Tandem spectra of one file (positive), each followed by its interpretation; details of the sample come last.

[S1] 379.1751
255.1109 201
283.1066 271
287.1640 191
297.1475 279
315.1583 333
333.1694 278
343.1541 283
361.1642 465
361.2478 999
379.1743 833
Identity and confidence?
C20H27O7+; most likely C20H26O7 as [M+H]+. No structure assigned. Estimated probability 0.95. Retention 379 s.

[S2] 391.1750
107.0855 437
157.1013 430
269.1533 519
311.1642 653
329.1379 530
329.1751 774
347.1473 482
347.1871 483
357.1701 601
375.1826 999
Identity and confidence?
C21H27O7+; most likely C21H26O7 as [M+H]+. No structure assigned. Estimated probability 0.75. Retention 379 s.

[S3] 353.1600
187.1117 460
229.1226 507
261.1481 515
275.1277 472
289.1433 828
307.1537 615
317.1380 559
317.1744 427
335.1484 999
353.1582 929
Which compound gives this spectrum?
C18H25O7+; most likely C18H24O7 as [M+H]+. No structure assigned. Estimated probability 0.88. Retention 378 s.

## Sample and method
Source given for the study: environmental samples
MS platform: Q Exactive
Material: seawater dissolved organic matter
Method: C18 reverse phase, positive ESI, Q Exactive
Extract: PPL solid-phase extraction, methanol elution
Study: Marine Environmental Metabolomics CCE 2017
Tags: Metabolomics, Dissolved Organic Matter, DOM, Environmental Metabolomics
